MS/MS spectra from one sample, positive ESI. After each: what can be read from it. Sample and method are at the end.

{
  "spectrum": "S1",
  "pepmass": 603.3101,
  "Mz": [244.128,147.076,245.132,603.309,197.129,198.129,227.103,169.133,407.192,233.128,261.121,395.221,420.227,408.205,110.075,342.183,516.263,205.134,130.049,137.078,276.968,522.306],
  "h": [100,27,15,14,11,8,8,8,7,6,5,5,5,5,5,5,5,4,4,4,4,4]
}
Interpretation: Best ion formula, uncertain: C29H43N6O8+. This scan alone may not settle the call. Eluted at 160 s.
Ranked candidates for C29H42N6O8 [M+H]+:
0.24 CC(C)C(N)C(=O)N1CCCC1C(=O)NC(Cc1ccc(O)cc1)C(=O)N1CCCC1C(=O)NC(CCC(N)=O)C(=O)O
0.03 CC(C)C(NC(=O)C1CCCN1)C(=O)NC(Cc1ccc(O)cc1)C(=O)NC(CCC(N)=O)C(=O)N1CCCC1C(=O)O (in silico)
0.73 something else
Peaks:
603.309 = C29H43N6O8+ precursor
233.128 = C13H17N2O2+
205.134 = C12H17N2O+
198.129 = C14H16N+
197.129 = C10H17N2O2+
169.133 = C9H17N2O+
147.076 = C5H11N2O3+
130.049 = C5H8NO3+

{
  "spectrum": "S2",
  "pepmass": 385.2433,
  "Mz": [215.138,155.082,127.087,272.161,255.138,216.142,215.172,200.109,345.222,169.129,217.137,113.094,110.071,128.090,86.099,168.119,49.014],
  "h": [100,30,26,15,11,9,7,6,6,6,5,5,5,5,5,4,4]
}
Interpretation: Likely formula C18H32N4O5 ([M+H]+, ion C18H33N4O5+). Likely class: Polypeptides. This scan alone may not settle the call. Eluted at 171 s.
Ranked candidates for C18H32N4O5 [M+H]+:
0.09 CC(C)CC(N)C(=O)NCC(=O)N1CCCC1C(=O)NC(C(=O)O)C(C)C (in silico)
0.07 CCC(C)C(N)C(=O)NCC(=O)N1CCCC1C(=O)NC(C(=O)O)C(C)C (in silico)
0.84 something else
Peaks:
272.161 = C12H22N3O4+ (C6H11NO lost)
215.138 = C10H19N2O3+ (C8H14N2O2 lost)
200.109 = C13H14NO+ (C5H19N3O4 lost)
155.082 = C7H11N2O2+
127.087 = C6H11N2O+
110.071 = C5H8N3+

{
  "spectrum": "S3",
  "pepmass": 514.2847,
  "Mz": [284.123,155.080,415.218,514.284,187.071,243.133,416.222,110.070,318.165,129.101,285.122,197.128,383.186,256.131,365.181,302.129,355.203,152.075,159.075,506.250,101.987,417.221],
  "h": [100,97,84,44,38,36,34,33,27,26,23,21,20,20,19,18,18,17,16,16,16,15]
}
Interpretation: Likely formula C23H39N5O8 ([M+H]+, ion C23H40N5O8+). This scan alone may not settle the call. Eluted at 171 s.
Peaks:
514.284 = C23H40N5O8+ precursor
415.218 = C18H31N4O7+ (C5H9NO lost)
365.181 = C17H25N4O5+ (C6H15NO3 lost)
355.203 = C21H27N2O3+ (C2H13N3O5 lost)
302.129 = C7H20N5O8+
285.122 = C11H17N4O5+
197.128 = C10H17N2O2+
187.071 = C7H11N2O4+
129.101 = C6H13N2O+
110.070 = C5H8N3+

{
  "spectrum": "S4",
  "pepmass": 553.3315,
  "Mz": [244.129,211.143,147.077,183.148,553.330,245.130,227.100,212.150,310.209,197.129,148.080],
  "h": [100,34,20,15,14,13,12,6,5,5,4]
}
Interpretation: [M+H]+ of C26H44N6O7; a weak lead is CC(C)CC(N)C(=O)N1CCCC1C(=O)NC(C(=O)N1CCCC1C(=O)NC(CCC(N)=O)C(=O)O)C(C)C or something close to it. Eluted at 174 s.
Ranked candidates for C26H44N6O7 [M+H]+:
0.52 CC(C)CC(N)C(=O)N1CCCC1C(=O)NC(C(=O)N1CCCC1C(=O)NC(CCC(N)=O)C(=O)O)C(C)C
0.07 CCC(C)C(N)C(=O)N1CCCC1C(=O)NC(C(=O)N1CCCC1C(=O)NC(CCC(N)=O)C(=O)O)C(C)C (in silico)
0.41 something else
Peaks:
553.330 = C26H45N6O7+ precursor
310.209 = C11H28N5O5+
244.129 = C10H18N3O4+
211.143 = C11H19N2O2+
197.129 = C10H17N2O2+
183.148 = C10H19N2O+
147.077 = C5H11N2O3+

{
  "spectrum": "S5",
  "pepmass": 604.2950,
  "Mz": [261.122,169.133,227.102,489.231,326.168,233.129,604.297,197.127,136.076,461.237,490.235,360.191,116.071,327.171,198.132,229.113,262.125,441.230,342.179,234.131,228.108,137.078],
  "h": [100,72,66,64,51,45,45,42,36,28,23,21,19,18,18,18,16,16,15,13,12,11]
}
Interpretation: Likely beta-casochemotide-1, CC(C)C(NC(=O)C1CCCN1C(=O)C(N)Cc1ccc(O)cc1)C(=O)NC(CCC(=O)O)C(=O)N1CCCC1C(=O)O or a close isomer (C29H41N5O9, [M+H]+). Eluted at 176 s.
Ranked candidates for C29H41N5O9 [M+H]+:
0.73 beta-casochemotide-1, CC(C)C(NC(=O)C1CCCN1C(=O)C(N)Cc1ccc(O)cc1)C(=O)NC(CCC(=O)O)C(=O)N1CCCC1C(=O)O
0.27 something else
Peaks:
604.297 = C29H42N5O9+ precursor
489.231 = C24H33N4O7+ (C5H9NO2 lost)
461.237 = C23H33N4O6+ (C6H9NO3 lost)
233.129 = C13H17N2O2+
229.113 = C5H17N4O6+
227.102 = C10H15N2O4+
197.127 = C10H17N2O2+
169.133 = C9H17N2O+
136.076 = C8H10NO+
116.071 = C5H10NO2+

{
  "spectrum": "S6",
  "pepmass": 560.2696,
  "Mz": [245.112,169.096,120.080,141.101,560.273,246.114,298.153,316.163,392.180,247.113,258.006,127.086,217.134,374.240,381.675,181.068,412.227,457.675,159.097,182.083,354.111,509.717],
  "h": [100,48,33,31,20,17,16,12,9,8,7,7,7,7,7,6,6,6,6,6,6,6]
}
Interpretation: Likely CC(N)C(=O)N1CCCC1C(=O)NC(Cc1ccccc1)C(=O)N1CCCC1C(=O)NC(CCC(=O)O)C(=O)O or a close isomer (C27H37N5O8, [M+H]+). Eluted at 180 s.
Ranked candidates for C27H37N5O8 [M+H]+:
0.73 CC(N)C(=O)N1CCCC1C(=O)NC(Cc1ccccc1)C(=O)N1CCCC1C(=O)NC(CCC(=O)O)C(=O)O
0.27 something else
Peaks:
560.273 = C27H38N5O8+ precursor
354.111 = C18H16N3O5+
247.113 = C18H15O+
245.112 = C10H17N2O5+
217.134 = C13H17N2O+
182.083 = C9H12NO3+
141.101 = C7H13N2O+
127.086 = C6H11N2O+
120.080 = C8H10N+

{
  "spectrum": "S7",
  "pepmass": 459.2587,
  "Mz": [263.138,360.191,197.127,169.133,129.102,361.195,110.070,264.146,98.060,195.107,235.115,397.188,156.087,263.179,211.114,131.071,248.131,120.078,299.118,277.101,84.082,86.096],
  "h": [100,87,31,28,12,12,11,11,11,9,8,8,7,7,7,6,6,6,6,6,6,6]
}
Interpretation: Likely formula C24H34N4O5 ([M+H]+, ion C24H35N4O5+). Likely class: Polypeptides. This scan alone may not settle the call. Eluted at 196 s.
Ranked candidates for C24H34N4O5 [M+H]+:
0.21 CC(C)C(N)C(=O)N1CCCC1C(=O)N1CCCC1C(=O)NC(Cc1ccccc1)C(=O)O (in silico)
0.79 something else
Peaks:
397.188 = C21H25N4O4+ (C3H10O lost)
360.191 = C19H26N3O4+ (C5H9NO lost)
263.179 = C20H23+ (C4H12N4O5 lost)
211.114 = C15H15O+
195.107 = C5H15N4O4+
169.133 = C9H17N2O+
131.071 = C6H11O3+
129.102 = C6H13N2O+
110.070 = C5H8N3+
98.060 = C5H8NO+
86.096 = C5H12N+
84.082 = C5H10N+

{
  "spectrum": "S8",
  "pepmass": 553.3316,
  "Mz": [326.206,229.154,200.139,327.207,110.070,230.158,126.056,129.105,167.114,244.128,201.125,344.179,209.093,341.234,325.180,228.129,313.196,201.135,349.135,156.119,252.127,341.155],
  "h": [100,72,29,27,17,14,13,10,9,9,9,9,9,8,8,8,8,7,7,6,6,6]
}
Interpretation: [M+H]+ of C26H44N6O7; a weak lead is CCC(C)C(NC(=O)C(N)CC(N)=O)C(=O)N1CCCC1C(=O)N1CCCC1C(=O)NC(CC(C)C)C(=O)O or something close to it. Likely class: Polypeptides. This scan alone may not settle the call. Eluted at 204 s.
Ranked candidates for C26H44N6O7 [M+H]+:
0.30 CCC(C)C(NC(=O)C(N)CC(N)=O)C(=O)N1CCCC1C(=O)N1CCCC1C(=O)NC(CC(C)C)C(=O)O
0.09 CCC(C)C(NC(=O)C1CCCN1C(=O)C1CCCN1C(=O)C(NC(=O)C(N)CC(N)=O)C(C)CC)C(=O)O (in silico)
0.61 something else
Peaks:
344.179 = C15H26N3O6+
341.155 = C13H21N6O5+
252.127 = C14H14N5+
229.154 = C11H21N2O3+
228.129 = C5H18N5O5+
209.093 = C10H13N2O3+
201.135 = C8H17N4O2+
201.125 = C9H17N2O3+
200.139 = C9H18N3O2+
167.114 = C4H15N4O3+
126.056 = C6H8NO2+
110.070 = C5H8N3+

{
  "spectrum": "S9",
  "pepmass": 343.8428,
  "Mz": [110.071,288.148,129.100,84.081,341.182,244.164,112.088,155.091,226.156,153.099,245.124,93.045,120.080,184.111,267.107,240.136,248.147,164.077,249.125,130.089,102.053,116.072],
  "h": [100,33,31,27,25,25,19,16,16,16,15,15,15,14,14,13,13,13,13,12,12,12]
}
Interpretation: Low-mass fragments fit 116.072 C5H10NO2+, 102.053 C4H8NO2+, 84.081 C5H10N+. Eluted at 208 s.

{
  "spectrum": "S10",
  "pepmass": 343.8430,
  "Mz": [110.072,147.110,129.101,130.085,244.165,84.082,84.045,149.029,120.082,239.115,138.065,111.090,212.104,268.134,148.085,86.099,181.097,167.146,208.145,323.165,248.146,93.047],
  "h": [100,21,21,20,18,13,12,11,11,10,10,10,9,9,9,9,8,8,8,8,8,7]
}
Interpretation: Low-mass fragments fit 84.082 C5H10N+, 84.045 C4H6NO+. Eluted at 213 s.

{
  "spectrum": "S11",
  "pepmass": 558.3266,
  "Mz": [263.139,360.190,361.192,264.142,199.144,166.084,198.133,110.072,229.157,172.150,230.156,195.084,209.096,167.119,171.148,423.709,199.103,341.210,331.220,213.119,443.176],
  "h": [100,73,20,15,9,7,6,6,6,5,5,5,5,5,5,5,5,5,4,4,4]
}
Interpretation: [M+H]+ of C29H43N5O6; a weak lead is CC(C)C(N)C(=O)NC(C(=O)N1CCCC1C(=O)N1CCCC1C(=O)NC(Cc1ccccc1)C(=O)O)C(C)C or something close to it. Likely class: Polypeptides. This scan alone may not settle the call. Eluted at 214 s.
Ranked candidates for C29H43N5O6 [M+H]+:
0.59 CC(C)C(N)C(=O)NC(C(=O)N1CCCC1C(=O)N1CCCC1C(=O)NC(Cc1ccccc1)C(=O)O)C(C)C
0.41 something else
Peaks:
263.139 = C14H19N2O3+
230.156 = C15H20NO+
213.119 = C5H17N4O5+
209.096 = C15H13O+
199.144 = C10H19N2O2+
199.103 = C4H15N4O5+
198.133 = C8H16N5O+
167.119 = C9H15N2O+
110.072 = C5H8N3+

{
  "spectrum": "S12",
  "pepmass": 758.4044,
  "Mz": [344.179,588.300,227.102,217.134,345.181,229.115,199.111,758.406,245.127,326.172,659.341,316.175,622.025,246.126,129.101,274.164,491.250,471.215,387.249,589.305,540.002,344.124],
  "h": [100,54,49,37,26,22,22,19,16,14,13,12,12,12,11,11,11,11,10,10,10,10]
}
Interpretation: Likely formula C37H55N7O10 ([M+H]+, ion C37H56N7O10+). Eluted at 223 s.
Ranked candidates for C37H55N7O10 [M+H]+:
0.22 CC(NC(=O)C(N)C(C)C)C(=O)N1CCCC1C(=O)NC(Cc1ccccc1)C(=O)N1CCCC1C(=O)NC(CCC(=O)O)C(=O)NC(C(=O)O)C(C)C (in silico)
0.78 something else
Peaks:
758.406 = C37H56N7O10+ precursor
659.341 = C32H47N6O9+ (C5H9NO lost)
229.115 = C5H17N4O6+
217.134 = C13H17N2O+
199.111 = C14H15O+
129.101 = C6H13N2O+

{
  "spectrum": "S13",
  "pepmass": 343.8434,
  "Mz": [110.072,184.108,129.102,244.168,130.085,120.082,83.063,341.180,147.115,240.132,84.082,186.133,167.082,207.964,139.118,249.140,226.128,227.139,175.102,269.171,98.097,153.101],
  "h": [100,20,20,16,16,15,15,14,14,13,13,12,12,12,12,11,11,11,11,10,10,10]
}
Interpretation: Low-mass fragments fit 98.097 C6H12N+, 84.082 C5H10N+. Eluted at 248 s.

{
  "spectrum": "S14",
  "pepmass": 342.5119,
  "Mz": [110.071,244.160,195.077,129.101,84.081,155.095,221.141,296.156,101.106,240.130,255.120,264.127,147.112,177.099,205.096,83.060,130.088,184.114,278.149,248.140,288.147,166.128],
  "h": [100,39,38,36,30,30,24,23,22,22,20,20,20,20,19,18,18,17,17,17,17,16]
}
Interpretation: Low-mass fragments fit 101.106 C5H13N2+, 84.081 C5H10N+. Eluted at 254 s.

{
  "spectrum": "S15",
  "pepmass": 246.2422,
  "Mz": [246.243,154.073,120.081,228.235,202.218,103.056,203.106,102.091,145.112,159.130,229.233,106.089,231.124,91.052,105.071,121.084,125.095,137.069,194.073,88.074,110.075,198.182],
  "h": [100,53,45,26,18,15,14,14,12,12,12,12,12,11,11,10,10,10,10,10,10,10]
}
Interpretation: Best ion formula, uncertain: C14H32NO2+. This scan alone may not settle the call. Eluted at 280 s.

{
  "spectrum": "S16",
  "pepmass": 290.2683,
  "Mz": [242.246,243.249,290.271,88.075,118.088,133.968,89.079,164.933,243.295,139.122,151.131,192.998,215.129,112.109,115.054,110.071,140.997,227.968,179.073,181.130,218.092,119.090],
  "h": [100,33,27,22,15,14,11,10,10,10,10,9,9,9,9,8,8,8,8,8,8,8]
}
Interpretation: Best ion formula, uncertain: C16H36NO3+. Eluted at 325 s.
Peaks:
290.271 = C16H36NO3+ precursor
242.246 = C15H32NO+ (CH4O2 lost)
118.088 = C5H12NO2+ (C11H24O lost)
88.075 = C4H10NO+

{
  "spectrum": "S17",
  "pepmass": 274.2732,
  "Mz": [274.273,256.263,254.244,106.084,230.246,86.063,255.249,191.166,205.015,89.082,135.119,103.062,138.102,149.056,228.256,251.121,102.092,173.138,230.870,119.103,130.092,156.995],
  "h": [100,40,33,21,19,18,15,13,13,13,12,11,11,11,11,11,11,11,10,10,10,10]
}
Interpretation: Best ion formula, uncertain: C16H36NO2+. Eluted at 330 s.

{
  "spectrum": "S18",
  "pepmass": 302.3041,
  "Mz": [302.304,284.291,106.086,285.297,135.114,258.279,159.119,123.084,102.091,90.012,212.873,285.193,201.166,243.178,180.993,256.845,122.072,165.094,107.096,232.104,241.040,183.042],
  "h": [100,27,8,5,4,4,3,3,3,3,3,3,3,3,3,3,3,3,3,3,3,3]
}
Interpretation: The ion is C18H40NO2+. This scan alone may not settle the call. Eluted at 358 s.

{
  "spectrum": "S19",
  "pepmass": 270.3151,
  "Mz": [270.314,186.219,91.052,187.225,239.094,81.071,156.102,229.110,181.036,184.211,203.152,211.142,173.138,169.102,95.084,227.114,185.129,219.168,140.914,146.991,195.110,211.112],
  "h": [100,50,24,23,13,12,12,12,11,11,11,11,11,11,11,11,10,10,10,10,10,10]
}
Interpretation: Best ion formula, uncertain: C18H40N+. Some main peaks are unassigned, so the spectrum may be mixed. Eluted at 374 s.

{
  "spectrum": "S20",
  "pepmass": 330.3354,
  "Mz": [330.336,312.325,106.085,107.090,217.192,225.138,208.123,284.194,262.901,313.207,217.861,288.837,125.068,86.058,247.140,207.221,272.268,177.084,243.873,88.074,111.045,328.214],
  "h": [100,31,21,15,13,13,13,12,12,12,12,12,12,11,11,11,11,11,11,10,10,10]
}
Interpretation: Best ion formula, uncertain: C20H44NO2+. Eluted at 401 s.

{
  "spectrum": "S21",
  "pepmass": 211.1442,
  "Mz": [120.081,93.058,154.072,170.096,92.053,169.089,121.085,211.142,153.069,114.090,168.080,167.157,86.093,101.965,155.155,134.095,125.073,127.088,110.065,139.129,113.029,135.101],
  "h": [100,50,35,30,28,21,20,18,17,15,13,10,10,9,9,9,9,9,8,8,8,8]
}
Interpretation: Best ion formula, uncertain: C11H19N2O2+. Eluted at 431 s.

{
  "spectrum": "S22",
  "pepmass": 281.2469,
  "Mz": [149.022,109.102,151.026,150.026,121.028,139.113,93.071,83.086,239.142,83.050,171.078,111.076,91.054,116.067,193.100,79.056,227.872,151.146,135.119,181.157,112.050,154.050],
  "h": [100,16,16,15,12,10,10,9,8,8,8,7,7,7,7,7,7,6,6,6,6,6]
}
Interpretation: Best ion formula, uncertain: C18H33O2+. This scan alone may not settle the call. Some main peaks are unassigned, so the spectrum may be mixed. Eluted at 446 s.

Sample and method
Source given for the study: environmental samples
Mass spectrometer: maXis
Preparation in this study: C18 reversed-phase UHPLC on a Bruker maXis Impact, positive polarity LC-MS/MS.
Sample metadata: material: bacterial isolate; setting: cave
Data set: Cave Bacteria Metabolic Profiling
Tags: Cave Bacteria
Repository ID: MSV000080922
